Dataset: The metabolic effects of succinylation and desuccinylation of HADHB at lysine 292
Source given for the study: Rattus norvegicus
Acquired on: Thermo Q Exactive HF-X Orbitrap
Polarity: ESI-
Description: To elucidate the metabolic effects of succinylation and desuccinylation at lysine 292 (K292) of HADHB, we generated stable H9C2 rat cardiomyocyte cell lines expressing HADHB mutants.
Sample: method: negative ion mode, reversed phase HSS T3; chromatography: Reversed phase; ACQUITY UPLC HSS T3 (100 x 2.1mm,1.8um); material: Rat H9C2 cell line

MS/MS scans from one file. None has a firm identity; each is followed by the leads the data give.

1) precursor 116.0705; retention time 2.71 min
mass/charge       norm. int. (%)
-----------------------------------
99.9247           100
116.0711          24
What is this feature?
Composition C5H10NO2-; not identified further. Much of the strong signal is not assigned to this ion.

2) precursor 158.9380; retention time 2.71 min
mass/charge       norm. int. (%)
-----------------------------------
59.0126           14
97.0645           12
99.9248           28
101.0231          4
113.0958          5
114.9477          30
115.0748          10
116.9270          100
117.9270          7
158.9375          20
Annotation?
Probably not a sample metabolite as such: iron adduct ion, FeC3H3O4-.

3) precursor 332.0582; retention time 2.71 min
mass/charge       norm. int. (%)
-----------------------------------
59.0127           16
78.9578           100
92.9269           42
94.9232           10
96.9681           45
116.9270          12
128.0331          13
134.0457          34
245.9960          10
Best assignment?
[M+Cl]- of C11H15N5O3S; a weak lead is 5'-methylthioadenosine, CSCC1OC(n2cnc3c(N)ncnc32)C(O)C1O or something close to it. Another ion of the same compound would help confirm this.
Fragment ions: m/z 59.0127 C2H3O2- | m/z 78.9578 CClO2- | m/z 96.9681 CH2ClO3- | m/z 128.0331 C5H6NO3- | m/z 134.0457 C5H4N5- | m/z 245.9960 C9H9ClNO3S- (loss of C2H6N4)

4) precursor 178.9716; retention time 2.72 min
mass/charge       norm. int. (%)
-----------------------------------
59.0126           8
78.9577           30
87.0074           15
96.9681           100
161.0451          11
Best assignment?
Ion formula probably C2H5NaO6P-. Another ion of the same compound would help confirm this.
Fragment ions: m/z 59.0126 C2H3O2- | m/z 78.9577 O3P- | m/z 96.9681 H2O4P- (loss of C2H3NaO2)

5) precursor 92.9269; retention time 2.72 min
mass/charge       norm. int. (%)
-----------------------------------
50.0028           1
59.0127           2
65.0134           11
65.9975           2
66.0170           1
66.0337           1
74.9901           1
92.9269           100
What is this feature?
No annotation.

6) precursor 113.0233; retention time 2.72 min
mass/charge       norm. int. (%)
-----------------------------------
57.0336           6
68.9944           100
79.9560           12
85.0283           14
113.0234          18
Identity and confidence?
Likely formula C5H6O3 ([M-H]-, ion C5H5O3-).

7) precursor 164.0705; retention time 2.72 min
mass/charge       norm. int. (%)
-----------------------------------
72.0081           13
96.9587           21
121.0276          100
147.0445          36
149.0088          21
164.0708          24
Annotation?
[M-H]- of C9H11NO2; a weak lead is Phenylalanine, NC(Cc1ccccc1)C(=O)O or something close to it.
Fragment ions: m/z 72.0081 C2H2NO2- (loss of C7H8) | m/z 121.0276 C7H5O2- (loss of C2H5N) | m/z 147.0445 C9H7O2- (loss of NH3) | m/z 164.0708 precursor
Candidates for C9H11NO2 [M-H]-, with the chance of each: Phenylalanine, NC(Cc1ccccc1)C(=O)O 0.18 | other 0.82

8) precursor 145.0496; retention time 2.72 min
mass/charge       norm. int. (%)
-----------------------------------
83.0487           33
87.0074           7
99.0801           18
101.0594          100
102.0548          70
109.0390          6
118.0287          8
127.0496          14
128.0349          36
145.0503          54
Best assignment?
Composition C6H9O4-; not identified further.

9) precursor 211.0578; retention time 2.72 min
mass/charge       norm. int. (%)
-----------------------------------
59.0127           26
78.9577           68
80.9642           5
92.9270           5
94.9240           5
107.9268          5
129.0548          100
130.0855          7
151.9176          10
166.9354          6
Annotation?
Ion formula probably C8H12NaO5-. Another ion of the same compound would help confirm this.
Fragment ions: m/z 59.0127 C2H3O2- | m/z 129.0548 C6H9O3- (loss of C2H3NaO2)

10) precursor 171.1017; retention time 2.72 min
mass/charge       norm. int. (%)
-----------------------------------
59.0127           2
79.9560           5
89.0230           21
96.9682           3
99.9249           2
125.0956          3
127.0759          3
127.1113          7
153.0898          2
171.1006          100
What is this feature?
Ion formula probably C9H15O3-. This spectrum alone may not be enough to confirm it.
Fragment ions: m/z 59.0127 C2H3O2- | m/z 89.0230 C3H5O3- (loss of C6H10) | m/z 125.0956 C8H13O- (loss of CH2O2) | m/z 127.0759 C7H11O2- (loss of C2H4O) | m/z 127.1113 C8H15O- (loss of CO2) | m/z 153.0898 C9H13O2- (loss of H2O) | m/z 171.1006 precursor

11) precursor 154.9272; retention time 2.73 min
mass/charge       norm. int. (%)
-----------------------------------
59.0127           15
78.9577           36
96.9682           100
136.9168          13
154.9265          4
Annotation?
Losses from the precursor: H2O to 136.9168.

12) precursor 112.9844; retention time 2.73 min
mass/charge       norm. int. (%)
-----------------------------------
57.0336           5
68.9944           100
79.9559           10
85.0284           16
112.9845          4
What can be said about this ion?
Ion formula probably C2F3O2-. This spectrum alone may not be enough to confirm it.
Fragment ions: m/z 68.9944 CF3- (loss of CO2) | m/z 112.9845 precursor
Candidates for C2HF3O2 [M-H]-, with the chance of each: Trifluoroacetic acid, O=C(O)C(F)(F)F 0.44 | other 0.56

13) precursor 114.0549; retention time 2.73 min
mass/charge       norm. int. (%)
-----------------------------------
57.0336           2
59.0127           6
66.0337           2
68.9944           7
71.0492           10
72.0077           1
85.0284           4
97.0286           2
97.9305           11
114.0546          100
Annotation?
Likely formula C5H9NO2 ([M-H]-, ion C5H8NO2-).
Fragment ions: m/z 57.0336 C3H5O- (loss of C2H3NO) | m/z 59.0127 C2H3O2- (loss of C3H5N) | m/z 66.0337 C4H4N- (loss of CH4O2) | m/z 71.0492 C4H7O- (loss of HNCO) | m/z 72.0077 C2H2NO2- (loss of C3H6) | m/z 85.0284 C4H5O2- (loss of CH3N) | m/z 97.0286 C5H5O2- (loss of NH3) | m/z 114.0546 precursor
Candidates for C5H9NO2 [M-H]-, with the chance of each: Proline, O=C(O)C1CCCN1 0.19 | Allylglycine, C=CCC(N)C(=O)O 0.05 | other 0.76

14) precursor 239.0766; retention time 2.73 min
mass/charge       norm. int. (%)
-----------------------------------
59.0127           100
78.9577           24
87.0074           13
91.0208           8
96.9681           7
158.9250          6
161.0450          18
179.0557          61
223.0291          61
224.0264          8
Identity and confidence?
Composition C8H15O8-; not identified further.

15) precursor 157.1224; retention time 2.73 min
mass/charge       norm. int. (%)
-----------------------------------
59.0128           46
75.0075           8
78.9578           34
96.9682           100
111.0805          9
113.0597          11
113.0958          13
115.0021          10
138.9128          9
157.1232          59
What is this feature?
Likely formula C9H18O2 ([M-H]-, ion C9H17O2-).

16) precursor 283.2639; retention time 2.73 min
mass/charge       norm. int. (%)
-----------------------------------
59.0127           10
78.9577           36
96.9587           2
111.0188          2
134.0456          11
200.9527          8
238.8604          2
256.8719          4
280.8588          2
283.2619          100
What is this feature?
Likely formula C18H36O2 ([M-H]-, ion C18H35O2-).

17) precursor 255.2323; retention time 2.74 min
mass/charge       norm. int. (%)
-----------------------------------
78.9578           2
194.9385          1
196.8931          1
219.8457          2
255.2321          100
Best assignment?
Ion formula probably C16H31O2-.

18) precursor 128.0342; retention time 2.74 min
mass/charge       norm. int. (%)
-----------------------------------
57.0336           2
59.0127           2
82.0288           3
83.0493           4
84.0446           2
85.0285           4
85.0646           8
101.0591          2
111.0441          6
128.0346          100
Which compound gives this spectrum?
Composition C5H6NO3-; not identified further.

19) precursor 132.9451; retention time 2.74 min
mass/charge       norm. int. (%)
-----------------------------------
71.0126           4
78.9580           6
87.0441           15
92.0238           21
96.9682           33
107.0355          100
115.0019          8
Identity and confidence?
Losses from the precursor: HCl to 96.9682.

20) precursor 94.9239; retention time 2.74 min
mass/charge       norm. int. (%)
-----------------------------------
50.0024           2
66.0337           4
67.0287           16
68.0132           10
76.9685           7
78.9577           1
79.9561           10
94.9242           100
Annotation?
No annotation.

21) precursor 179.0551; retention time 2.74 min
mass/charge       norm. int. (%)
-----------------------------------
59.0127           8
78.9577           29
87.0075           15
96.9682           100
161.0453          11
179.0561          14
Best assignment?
Composition C6H11O6-; not identified further. Much of the strong signal is not assigned to this ion.

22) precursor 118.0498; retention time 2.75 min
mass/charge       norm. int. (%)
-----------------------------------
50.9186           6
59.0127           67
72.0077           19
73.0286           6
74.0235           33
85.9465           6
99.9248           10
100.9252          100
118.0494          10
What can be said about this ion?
Likely formula C4H9NO3 ([M-H]-, ion C4H8NO3-).
Fragment ions: m/z 59.0127 C2H3O2- (loss of C2H5NO) | m/z 72.0077 C2H2NO2- (loss of C2H6O) | m/z 73.0286 C3H5O2- (loss of CH3NO) | m/z 74.0235 C2H4NO2- (loss of C2H4O) | m/z 118.0494 precursor
Candidates for C4H9NO3 [M-H]-, with the chance of each: threonine, CC(O)C(N)C(=O)O 0.44 | 2,3-dihydroxybutanamide, CC(O)C(O)C(N)=O 0.08 | .gamma.-Amino-.beta.-hydroxybutyric acid, NCC(O)CC(=O)O 0.05 | other 0.43

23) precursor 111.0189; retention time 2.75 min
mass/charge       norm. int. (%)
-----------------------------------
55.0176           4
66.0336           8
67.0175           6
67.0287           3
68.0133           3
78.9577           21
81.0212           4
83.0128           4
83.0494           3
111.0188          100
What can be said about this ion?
Likely formula C4H4N2O2 ([M-H]-, ion C4H3N2O2-).

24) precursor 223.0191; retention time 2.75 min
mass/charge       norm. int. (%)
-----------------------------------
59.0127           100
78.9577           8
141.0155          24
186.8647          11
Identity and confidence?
Probably not a sample metabolite as such: salt cluster ion, C6H9O6Na2-.

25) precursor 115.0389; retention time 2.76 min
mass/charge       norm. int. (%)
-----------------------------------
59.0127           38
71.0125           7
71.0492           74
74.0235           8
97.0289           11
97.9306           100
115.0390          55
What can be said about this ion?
Likely formula C5H8O3 ([M-H]-, ion C5H7O3-).
Fragment ions: m/z 59.0127 C2H3O2- (loss of C3H4O) | m/z 71.0125 C3H3O2- (loss of C2H4O) | m/z 71.0492 C4H7O- (loss of CO2) | m/z 97.0289 C5H5O2- (loss of H2O) | m/z 115.0390 precursor
Candidates for C5H8O3 [M-H]-, with the chance of each: 5-oxopentanoate, O=CCCCC(=O)O 0.46 | 6-hydroxyoxan-2-one, O=C1CCCC(O)O1 0.03 | other 0.51

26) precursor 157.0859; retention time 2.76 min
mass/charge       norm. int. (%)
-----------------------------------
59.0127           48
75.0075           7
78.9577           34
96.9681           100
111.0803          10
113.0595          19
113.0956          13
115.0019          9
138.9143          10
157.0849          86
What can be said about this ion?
Composition C8H13O3-; not identified further.

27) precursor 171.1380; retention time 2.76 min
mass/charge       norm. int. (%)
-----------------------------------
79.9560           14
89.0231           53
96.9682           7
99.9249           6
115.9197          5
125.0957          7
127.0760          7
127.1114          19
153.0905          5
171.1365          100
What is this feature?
Likely formula C10H20O2 ([M-H]-, ion C10H19O2-).

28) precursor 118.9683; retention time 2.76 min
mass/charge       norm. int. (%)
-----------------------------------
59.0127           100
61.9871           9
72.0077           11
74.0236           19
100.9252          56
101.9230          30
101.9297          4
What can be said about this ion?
Not annotated.

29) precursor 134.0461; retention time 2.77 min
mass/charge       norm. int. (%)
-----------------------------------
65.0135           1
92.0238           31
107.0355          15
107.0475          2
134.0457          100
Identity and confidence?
Ion formula probably C4H8NO4-. Another ion of the same compound would help confirm this.

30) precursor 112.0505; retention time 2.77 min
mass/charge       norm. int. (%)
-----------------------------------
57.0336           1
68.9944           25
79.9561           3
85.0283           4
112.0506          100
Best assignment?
Ion formula probably C4H6N3O-.
